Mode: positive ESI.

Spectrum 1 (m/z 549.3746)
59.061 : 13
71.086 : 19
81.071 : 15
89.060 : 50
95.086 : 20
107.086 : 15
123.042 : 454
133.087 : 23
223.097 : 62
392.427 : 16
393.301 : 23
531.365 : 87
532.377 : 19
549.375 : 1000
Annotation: Best ion formula, uncertain: C30H54NaO7+. Elutes at 5.9 min.

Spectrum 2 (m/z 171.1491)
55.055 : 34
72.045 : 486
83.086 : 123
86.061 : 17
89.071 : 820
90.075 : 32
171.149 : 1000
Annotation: Fragments: 89.071 C3H9N2O+, 83.086 C6H11+, 72.045 C3H6NO+, 55.055 C4H7+. C9H19N2O+; most likely C9H18N2O as [M+H]+. No structure assigned. Elutes at 5.9 min.
Candidates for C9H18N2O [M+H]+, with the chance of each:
0.28 3-Cyclohexyl-1,1-dimethylurea, CN(C)C(=O)NC1CCCCC1
0.72 none of these

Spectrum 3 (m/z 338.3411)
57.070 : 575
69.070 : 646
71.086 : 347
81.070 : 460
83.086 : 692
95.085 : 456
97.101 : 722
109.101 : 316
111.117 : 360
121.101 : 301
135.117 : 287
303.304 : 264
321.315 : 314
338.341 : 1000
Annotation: Assigned ions: 97.101 C7H13+, 83.086 C6H11+, 69.070 C5H9+, 57.070 C4H9+. C22H44NO+; most likely C22H43NO as [M+H]+. No structure assigned. Class: Fatty Acyls. Elutes at 5.9 min.

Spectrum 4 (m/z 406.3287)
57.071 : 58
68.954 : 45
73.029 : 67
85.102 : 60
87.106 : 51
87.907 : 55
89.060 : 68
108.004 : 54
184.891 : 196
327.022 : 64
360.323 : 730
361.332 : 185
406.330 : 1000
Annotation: Best ion formula, uncertain: C25H44NO3+. This scan alone may not settle the call. Elutes at 6.0 min.
Candidates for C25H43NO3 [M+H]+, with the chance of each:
0.13 2-amino-3-(4-hexadecoxyphenyl)propanoic acid, CCCCCCCCCCCCCCCCOc1ccc(CC(N)C(=O)O)cc1
0.06 2-(hexadecylamino)-3-(4-hydroxyphenyl)propanoic acid, CCCCCCCCCCCCCCCCNC(Cc1ccc(O)cc1)C(=O)O
0.81 none of these

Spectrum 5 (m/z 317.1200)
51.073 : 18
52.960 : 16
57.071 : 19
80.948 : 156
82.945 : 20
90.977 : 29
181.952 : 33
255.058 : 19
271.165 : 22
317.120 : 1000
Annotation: Best ion formula, uncertain: C12H22NaO8+. Another ion of the same compound would help confirm this. Elutes at 6.0 min.

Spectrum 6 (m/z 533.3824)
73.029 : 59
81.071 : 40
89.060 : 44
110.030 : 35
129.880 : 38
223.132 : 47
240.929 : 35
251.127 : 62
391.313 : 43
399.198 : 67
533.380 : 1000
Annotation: C30H54NaO6+; most likely C30H54O6 as [M+Na]+. No structure assigned. Another ion of the same compound would help confirm this. Elutes at 6.0 min.

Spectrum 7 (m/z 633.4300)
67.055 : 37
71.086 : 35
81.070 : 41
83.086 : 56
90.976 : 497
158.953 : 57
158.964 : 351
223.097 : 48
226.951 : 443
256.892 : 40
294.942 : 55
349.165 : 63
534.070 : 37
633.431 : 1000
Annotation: Best ion formula, uncertain: C35H62NaO8+. Another ion of the same compound would help confirm this. Some main peaks are unassigned, so the spectrum may be mixed. Elutes at 6.0 min.

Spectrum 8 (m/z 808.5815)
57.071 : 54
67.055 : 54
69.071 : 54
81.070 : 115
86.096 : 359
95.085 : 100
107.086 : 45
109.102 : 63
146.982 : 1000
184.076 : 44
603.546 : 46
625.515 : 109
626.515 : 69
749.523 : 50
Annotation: Assigned ions: 146.982 C2H5NaO4P+, 86.096 C5H12N+, 81.070 C6H9+. C44H84NNaO8P+; most likely C44H84NO8P as [M+Na]+. No structure assigned. Class: Glycerophospholipids. Elutes at 6.0 min.

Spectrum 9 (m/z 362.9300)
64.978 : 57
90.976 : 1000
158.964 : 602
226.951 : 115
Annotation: Probably not a sample metabolite as such: salt cluster ion, C2H9O10SNa6+. Elutes at 6.0 min.

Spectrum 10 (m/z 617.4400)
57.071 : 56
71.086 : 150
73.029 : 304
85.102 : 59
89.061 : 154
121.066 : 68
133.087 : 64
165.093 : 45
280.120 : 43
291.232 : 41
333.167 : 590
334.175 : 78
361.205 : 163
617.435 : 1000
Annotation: C35H62NaO7+; most likely C35H62O7 as [M+Na]+. No structure assigned. Another ion of the same compound would help confirm this. Elutes at 6.0 min.

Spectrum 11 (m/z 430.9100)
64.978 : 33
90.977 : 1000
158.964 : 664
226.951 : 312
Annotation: Reads as inorganic or metal-containing ion. Elutes at 6.0 min.

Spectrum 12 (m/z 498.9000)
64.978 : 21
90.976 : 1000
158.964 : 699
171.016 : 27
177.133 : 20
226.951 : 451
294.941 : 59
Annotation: Probably not a sample metabolite as such: salt cluster ion, C7H3O10F6Na6+. Elutes at 6.0 min.

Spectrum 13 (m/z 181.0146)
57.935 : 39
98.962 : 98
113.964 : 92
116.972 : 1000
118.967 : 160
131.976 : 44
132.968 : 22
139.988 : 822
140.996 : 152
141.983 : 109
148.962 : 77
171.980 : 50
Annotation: Reads as inorganic or metal-containing ion. Elutes at 6.0 min.

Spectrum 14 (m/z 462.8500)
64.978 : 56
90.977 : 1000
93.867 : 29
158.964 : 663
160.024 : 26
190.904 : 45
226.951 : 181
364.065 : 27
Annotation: Probably not a sample metabolite as such: salt cluster ion, C4H8O10Cl2Na6K+. Elutes at 6.1 min.

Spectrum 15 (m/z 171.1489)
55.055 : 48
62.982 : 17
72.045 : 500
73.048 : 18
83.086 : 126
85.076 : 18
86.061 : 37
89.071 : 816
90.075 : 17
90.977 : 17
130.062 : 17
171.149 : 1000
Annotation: C9H19N2O+; most likely C9H18N2O as [M+H]+. No structure assigned. Elutes at 6.1 min.
Candidates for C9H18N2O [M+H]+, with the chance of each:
0.28 3-Cyclohexyl-1,1-dimethylurea, CN(C)C(=O)NC1CCCCC1
0.72 none of these

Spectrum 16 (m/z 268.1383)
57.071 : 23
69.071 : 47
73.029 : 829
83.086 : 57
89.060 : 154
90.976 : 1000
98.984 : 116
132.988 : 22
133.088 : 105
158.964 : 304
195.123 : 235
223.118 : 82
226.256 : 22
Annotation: Best ion formula, uncertain: C10H22NO7+. This scan alone may not settle the call. Some main peaks are unassigned, so the spectrum may be mixed. Elutes at 6.1 min.

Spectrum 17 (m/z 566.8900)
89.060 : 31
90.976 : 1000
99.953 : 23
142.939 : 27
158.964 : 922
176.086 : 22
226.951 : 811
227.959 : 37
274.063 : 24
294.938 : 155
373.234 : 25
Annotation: Reads as inorganic or metal-containing ion. Elutes at 6.2 min.

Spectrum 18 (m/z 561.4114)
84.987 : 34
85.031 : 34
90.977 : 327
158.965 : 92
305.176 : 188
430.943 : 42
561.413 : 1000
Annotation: Best ion formula, uncertain: C32H58NaO6+. Another ion of the same compound would help confirm this. Elutes at 6.2 min.

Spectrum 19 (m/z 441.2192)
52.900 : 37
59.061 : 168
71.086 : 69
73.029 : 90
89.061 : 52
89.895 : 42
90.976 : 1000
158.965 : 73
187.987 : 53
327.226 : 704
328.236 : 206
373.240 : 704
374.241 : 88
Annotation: Small ions: 89.061 C4H9O2+, 73.029 C3H5O2+, 71.086 C5H11+, 59.061 C2H7N2+. Elutes at 6.2 min.

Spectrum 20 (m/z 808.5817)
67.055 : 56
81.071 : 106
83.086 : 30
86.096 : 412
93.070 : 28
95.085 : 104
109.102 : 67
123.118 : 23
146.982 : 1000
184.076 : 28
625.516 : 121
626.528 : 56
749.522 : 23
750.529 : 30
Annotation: C44H84NNaO8P+; most likely C44H84NO8P as [M+Na]+. No structure assigned. Class: Glycerophospholipids. Elutes at 6.2 min.

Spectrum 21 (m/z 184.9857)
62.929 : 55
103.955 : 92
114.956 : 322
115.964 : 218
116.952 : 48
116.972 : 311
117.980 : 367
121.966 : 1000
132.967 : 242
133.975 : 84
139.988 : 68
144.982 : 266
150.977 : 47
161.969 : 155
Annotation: Reads as inorganic or metal-containing ion. Elutes at 6.2 min.

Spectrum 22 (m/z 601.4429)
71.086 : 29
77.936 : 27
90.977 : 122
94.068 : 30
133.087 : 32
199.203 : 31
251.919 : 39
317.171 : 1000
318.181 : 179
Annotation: C35H62NaO6+; most likely C35H62O6 as [M+Na]+. No structure assigned. Another ion of the same compound would help confirm this. Elutes at 6.2 min.

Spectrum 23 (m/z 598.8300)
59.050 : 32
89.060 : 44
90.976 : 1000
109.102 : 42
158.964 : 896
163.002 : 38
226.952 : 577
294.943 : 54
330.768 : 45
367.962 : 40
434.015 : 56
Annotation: Reads as inorganic or metal-containing ion. Elutes at 6.3 min.

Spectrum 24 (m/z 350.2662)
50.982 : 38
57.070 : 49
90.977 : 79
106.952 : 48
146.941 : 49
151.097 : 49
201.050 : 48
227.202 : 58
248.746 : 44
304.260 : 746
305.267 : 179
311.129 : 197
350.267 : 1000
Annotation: Best ion formula, uncertain: C19H37NNaO3+. This scan alone may not settle the call. Elutes at 6.3 min.

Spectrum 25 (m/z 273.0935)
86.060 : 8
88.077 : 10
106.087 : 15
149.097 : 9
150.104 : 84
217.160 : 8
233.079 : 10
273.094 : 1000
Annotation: Best ion formula, uncertain: C10H18NaO7+. Another ion of the same compound would help confirm this. Elutes at 6.3 min.

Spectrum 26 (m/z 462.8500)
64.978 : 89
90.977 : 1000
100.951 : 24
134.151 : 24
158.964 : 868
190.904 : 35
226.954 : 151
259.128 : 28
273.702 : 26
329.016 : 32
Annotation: Probably not a sample metabolite as such: salt cluster ion, C4H8O10Cl2Na6K+. Elutes at 6.3 min.

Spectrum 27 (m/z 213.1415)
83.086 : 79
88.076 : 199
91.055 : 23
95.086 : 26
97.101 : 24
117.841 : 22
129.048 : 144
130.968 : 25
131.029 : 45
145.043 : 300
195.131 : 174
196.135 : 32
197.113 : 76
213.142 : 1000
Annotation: Mass differences fit H2O to 195.131. Small ions: 97.101 C7H13+, 95.086 C7H11+, 83.086 C6H11+. Elutes at 6.3 min.

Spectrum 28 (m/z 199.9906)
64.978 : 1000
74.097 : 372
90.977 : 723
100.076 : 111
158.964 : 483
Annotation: Reads as inorganic or metal-containing ion. Elutes at 6.3 min.

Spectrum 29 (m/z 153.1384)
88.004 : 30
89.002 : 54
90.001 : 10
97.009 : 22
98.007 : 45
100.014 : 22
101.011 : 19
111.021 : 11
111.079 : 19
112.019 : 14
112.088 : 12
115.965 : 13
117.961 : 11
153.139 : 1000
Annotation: The ion is C9H17N2+. Another ion of the same compound would help confirm this. Elutes at 6.3 min.

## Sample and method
Sample origin: Homo sapiens
Mass spectrometer: Q Exactive
Preparation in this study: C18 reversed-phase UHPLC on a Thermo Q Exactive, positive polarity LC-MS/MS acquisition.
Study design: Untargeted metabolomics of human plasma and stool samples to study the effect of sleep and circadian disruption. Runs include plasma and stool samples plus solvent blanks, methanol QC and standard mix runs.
This injection: method: C18 RP-UHPLC, positive mode, Q Exactive; material: feces
Dataset: ONR HumanStudy
Tags: Sleep
Repository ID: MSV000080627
